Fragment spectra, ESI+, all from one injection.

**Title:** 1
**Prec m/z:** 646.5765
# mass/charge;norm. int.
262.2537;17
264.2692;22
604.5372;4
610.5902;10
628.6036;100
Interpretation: Composition C41H76NO4+; not identified further. Much of the strong signal is not assigned to this ion. Retention time: 485 s.

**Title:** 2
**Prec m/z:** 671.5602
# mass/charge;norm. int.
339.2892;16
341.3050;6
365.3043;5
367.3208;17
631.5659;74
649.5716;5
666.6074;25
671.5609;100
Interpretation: Best ion formula, uncertain: C41H76NaO5+. Estimated probability 0.54. Retention time: 509 s.
Fragment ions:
- 341.3050 = C21H41O3+
- 671.5609 = C41H76NaO5+ precursor

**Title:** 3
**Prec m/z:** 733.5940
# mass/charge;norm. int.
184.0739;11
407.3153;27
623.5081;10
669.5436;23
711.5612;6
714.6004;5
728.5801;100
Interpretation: Best ion formula, uncertain: C41H83NO7P+. The selected precursor is its M+1 isotope peak. Retention time: 490 s.

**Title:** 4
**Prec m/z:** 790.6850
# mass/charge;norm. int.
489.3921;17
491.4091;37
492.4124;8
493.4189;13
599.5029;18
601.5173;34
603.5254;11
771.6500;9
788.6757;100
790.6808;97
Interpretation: Best ion formula, uncertain: C49H90NO6+. Retention time: 562 s.

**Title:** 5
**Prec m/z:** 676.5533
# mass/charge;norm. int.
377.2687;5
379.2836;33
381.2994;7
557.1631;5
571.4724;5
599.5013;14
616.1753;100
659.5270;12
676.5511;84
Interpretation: Composition C41H74NO6+; not identified further. Retention time: 464 s.

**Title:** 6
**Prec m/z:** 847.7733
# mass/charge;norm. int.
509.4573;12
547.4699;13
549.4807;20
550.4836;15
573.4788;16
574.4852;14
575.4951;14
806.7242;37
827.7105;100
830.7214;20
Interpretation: Best ion formula, uncertain: C54H103O6+. Retention time: 598 s.

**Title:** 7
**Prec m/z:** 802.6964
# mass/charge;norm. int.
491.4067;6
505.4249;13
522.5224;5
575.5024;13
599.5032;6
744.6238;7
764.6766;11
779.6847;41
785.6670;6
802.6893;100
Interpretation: Best ion formula, uncertain: C50H92NO6+. A better scan would help confirm this. Estimated probability 0.67. Retention time: 570 s.
Fragment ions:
- 505.4249 = C32H57O4+
- 522.5224 = C34H68NO2+
- 575.5024 = C37H67O4+
- 599.5032 = C39H67O4+
- 744.6238 = C47H84O6+•
- 764.6766 = C47H90NO6+ (C3H2 lost)
- 785.6670 = C50H89O6+ (NH3 lost)
- 802.6893 = C50H92NO6+ precursor

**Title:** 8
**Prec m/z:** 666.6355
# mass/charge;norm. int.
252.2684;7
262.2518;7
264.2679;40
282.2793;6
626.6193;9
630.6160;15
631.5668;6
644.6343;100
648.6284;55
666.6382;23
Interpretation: Best ion formula, uncertain: C42H84NO4+. A better scan would help confirm this. Estimated probability 0.60. Retention time: 519 s.
Fragment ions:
- 252.2684 = C17H34N+
- 262.2518 = C18H32N+
- 264.2679 = C18H34N+
- 282.2793 = C18H36NO+
- 630.6160 = C42H80NO2+ (2 H2O lost)
- 648.6284 = C42H82NO3+ (H2O lost)
- 666.6382 = C42H84NO4+ precursor

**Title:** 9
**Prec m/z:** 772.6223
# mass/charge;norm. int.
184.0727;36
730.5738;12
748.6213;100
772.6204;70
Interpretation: Best ion formula, uncertain: C44H87NO7P+. Retention time: 463 s.

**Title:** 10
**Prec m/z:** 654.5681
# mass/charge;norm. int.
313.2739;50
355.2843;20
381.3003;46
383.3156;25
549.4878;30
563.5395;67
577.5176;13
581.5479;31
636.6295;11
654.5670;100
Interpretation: C39H76NO6+; most likely C39H72O6 as [M+NH4]+. No structure assigned. Estimated probability 0.94. Retention time: 504 s.
Fragment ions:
- 313.2739 = C19H37O3+
- 355.2843 = C21H39O4+
- 381.3003 = C23H41O4+
- 383.3156 = C23H43O4+
- 549.4878 = C35H65O4+ (C4H11NO2 lost)
- 563.5395 = C37H71O3+ (C2H5NO3 lost)
- 577.5176 = C37H69O4+ (C2H7NO2 lost)
- 581.5479 = C37H73O4+ (C2H3NO2 lost)

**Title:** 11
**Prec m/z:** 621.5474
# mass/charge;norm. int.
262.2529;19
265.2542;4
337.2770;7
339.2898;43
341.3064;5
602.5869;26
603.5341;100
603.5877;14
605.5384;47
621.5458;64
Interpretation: Best ion formula, uncertain: C39H73O5+. Retention time: 482 s.
Fragment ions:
- 265.2542 = C18H33O+
- 339.2898 = C21H39O3+
- 341.3064 = C21H41O3+
- 603.5341 = C39H71O4+ (H2O lost)
- 621.5458 = C39H73O5+ precursor

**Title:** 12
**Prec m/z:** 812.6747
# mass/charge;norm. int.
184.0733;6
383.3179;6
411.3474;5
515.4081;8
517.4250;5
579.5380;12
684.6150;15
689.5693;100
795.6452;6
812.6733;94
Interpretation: Best ion formula, uncertain: C51H90NO6+. Retention time: 550 s.
Fragment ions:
- 383.3179 = C23H43O4+
- 411.3474 = C25H47O4+
- 515.4081 = C33H55O4+
- 517.4250 = C33H57O4+
- 684.6150 = C41H82NO6+ (C10H8 lost)
- 689.5693 = C43H77O6+ (C8H13N lost)
- 812.6733 = C51H90NO6+ precursor

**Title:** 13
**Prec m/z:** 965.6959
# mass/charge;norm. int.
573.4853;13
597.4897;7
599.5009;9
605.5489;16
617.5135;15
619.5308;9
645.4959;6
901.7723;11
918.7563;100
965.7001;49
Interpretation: Best ion formula, uncertain: C61H98KO6+. This ion alone may not settle the call. Much of the strong signal is not assigned to this ion. Retention time: 596 s.

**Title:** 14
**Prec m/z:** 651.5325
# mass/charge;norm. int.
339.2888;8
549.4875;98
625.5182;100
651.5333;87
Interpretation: Formula candidates: C36H76O7P+ (83% of fragment height); C38H71N2O6+ (83% of fragment height); C43H71O4+ (83% of fragment height). Top candidate: [M+H]+ of C36H75O7P. If C36H76O7P+: assigned ions: 625.5182 C34H74O7P+, 549.4875 C35H65O4+, 339.2888 C21H39O3+. Retention time: 620 s.

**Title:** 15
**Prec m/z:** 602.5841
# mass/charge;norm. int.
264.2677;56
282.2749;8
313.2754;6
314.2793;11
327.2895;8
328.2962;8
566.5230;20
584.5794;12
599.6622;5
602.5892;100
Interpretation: Best ion formula, uncertain: C40H76NO2+. A better scan would help confirm this. Estimated probability 0.86. Retention time: 479 s.
Fragment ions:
- 264.2677 = C18H34N+
- 313.2754 = C22H35N+•
- 584.5794 = C40H74NO+ (H2O lost)
- 602.5892 = C40H76NO2+ precursor

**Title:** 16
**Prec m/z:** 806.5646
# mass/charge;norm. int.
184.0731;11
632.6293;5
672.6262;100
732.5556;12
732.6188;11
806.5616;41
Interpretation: Best ion formula, uncertain: C46H81NO8P+. A better scan would help confirm this. Much of the strong signal is not assigned to this ion. Retention time: 535 s.

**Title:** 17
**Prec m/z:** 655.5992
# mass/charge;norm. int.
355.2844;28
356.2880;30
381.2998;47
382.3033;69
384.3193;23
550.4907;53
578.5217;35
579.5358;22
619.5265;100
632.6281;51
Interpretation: Best ion formula, uncertain: C39H79N2O5+. Retention time: 502 s.

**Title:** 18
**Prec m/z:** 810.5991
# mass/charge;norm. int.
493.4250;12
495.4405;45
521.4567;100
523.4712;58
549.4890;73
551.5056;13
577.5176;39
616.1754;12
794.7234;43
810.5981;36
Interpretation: Best ion formula, uncertain: C46H85NO8P+. A better scan would help confirm this. Estimated probability 0.64. Retention time: 602 s.
Fragment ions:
- 493.4250 = C31H57O4+
- 495.4405 = C31H59O4+
- 521.4567 = C33H61O4+
- 523.4712 = C33H63O4+
- 549.4890 = C35H65O4+
- 551.5056 = C35H67O4+
- 577.5176 = C37H69O4+
- 810.5981 = C46H85NO8P+ precursor

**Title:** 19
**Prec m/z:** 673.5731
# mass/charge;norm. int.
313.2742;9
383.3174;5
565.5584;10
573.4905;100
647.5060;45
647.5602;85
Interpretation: Best ion formula, uncertain: C41H78NaO5+. This ion alone may not settle the call. Retention time: 530 s.

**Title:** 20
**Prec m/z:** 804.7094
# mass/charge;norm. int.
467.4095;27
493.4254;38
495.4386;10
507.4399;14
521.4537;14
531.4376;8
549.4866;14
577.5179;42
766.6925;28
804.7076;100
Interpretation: Best ion formula, uncertain: C50H94NO6+. Estimated probability 0.89. Retention time: 584 s.
Fragment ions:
- 467.4095 = C29H55O4+
- 493.4254 = C31H57O4+
- 495.4386 = C31H59O4+
- 507.4399 = C32H59O4+
- 549.4866 = C35H65O4+
- 577.5179 = C37H69O4+
- 766.6925 = C47H92NO6+ (C3H2 lost)
- 804.7076 = C50H94NO6+ precursor

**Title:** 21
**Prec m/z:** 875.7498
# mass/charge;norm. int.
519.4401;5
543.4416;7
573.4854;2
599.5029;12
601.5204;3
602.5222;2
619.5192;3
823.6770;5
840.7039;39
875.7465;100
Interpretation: Best ion formula, uncertain: C58H99O5+. Retention time: 573 s.

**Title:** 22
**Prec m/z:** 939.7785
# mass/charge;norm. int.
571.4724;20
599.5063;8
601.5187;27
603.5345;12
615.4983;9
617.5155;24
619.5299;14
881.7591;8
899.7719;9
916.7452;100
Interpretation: Best ion formula, uncertain: C58H108KO6+. This ion alone may not settle the call. Retention time: 578 s.

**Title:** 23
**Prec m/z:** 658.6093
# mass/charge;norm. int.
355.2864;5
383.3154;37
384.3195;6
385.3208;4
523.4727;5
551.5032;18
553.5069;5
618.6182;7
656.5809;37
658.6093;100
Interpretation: Composition C41H81NNaO3+; not identified further. A better scan would help confirm this. Retention time: 523 s.

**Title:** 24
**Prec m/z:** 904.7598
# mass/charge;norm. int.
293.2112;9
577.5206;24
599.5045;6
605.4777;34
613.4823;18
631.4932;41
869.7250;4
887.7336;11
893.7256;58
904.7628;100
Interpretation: Composition C55H102NO8+; not identified further. Estimated probability 0.98. Retention time: 538 s.
Fragment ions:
- 293.2112 = C18H29O3+
- 577.5206 = C37H69O4+
- 599.5045 = C39H67O4+
- 605.4777 = C37H65O6+
- 631.4932 = C39H67O6+
- 869.7250 = C55H97O7+ (H2O + NH3 lost)
- 887.7336 = C55H99O8+ (NH3 lost)
- 904.7628 = C55H102NO8+ precursor

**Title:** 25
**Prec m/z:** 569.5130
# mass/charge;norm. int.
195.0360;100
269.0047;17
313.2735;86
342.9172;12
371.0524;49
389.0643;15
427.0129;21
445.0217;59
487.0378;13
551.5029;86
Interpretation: Composition C35H69O5+; not identified further. Much of the strong signal is not assigned to this ion. Retention time: 472 s.

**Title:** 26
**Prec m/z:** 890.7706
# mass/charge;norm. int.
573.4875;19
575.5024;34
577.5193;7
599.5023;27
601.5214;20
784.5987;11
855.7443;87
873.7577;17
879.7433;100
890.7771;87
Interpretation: Best ion formula, uncertain: C55H102NO7+. The selected precursor is its M+2 isotope peak. Retention time: 548 s.

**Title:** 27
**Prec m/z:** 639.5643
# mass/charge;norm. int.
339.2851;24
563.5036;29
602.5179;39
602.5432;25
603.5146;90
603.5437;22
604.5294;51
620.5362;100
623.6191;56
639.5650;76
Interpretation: Best ion formula, uncertain: C38H75N2O5+. This ion alone may not settle the call. Much of the strong signal is not assigned to this ion. Retention time: 462 s.

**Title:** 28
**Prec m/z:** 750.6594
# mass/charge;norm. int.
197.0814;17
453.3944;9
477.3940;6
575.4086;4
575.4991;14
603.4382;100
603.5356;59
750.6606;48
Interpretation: Composition C46H88NO6+; not identified further. Retention time: 565 s.

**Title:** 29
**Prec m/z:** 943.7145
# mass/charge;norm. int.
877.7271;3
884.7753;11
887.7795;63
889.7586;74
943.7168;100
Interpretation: Composition C59H100KO6+; not identified further. This ion alone may not settle the call. Much of the strong signal is not assigned to this ion. Retention time: 608 s.

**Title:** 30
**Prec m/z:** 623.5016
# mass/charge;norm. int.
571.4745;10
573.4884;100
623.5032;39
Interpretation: Formula candidates: C41H67O4+ (100% of fragment height). Retention time: 600 s.

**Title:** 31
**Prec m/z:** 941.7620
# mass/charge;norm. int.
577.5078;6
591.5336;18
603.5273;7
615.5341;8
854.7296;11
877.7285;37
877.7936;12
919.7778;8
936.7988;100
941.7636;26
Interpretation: Best ion formula, uncertain: C60H102NaO6+. This ion alone may not settle the call. Retention time: 618 s.

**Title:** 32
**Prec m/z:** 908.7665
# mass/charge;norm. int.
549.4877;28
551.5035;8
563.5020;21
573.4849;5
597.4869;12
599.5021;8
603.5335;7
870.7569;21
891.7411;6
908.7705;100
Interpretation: Best ion formula, uncertain: C58H102NO6+. Estimated probability 0.70. Retention time: 606 s.
Fragment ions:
- 549.4877 = C35H65O4+
- 551.5035 = C35H67O4+
- 563.5020 = C36H67O4+
- 597.4869 = C39H65O4+
- 599.5021 = C39H67O4+
- 603.5335 = C39H71O4+
- 870.7569 = C55H100NO6+ (C3H2 lost)
- 891.7411 = C58H99O6+ (NH3 lost)
- 908.7705 = C58H102NO6+ precursor

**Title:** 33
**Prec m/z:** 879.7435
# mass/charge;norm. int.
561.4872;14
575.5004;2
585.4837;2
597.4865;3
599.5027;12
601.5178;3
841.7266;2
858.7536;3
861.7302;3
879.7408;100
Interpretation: Best ion formula, uncertain: C57H99O6+. Retention time: 603 s.
Fragment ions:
- 561.4872 = C36H65O4+
- 597.4865 = C39H65O4+
- 599.5027 = C39H67O4+
- 601.5178 = C39H69O4+
- 841.7266 = C54H97O6+ (C3H2 lost)
- 861.7302 = C57H97O5+ (H2O lost)
- 879.7408 = C57H99O6+ precursor

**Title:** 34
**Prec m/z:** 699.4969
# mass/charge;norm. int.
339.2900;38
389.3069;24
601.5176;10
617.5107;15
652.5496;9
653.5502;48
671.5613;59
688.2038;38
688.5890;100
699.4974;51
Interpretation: Best ion formula, uncertain: C39H72O8P+. Much of the strong signal is not assigned to this ion. Retention time: 481 s.

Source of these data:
Sample origin: Rattus norvegicus
Preparation in this study: Lipid extraction from supraspinatus muscle.
Material: supraspinatus muscle
Setting: right shoulder
Time: 30 days after surgery
Health: rotator cuff tear
Title: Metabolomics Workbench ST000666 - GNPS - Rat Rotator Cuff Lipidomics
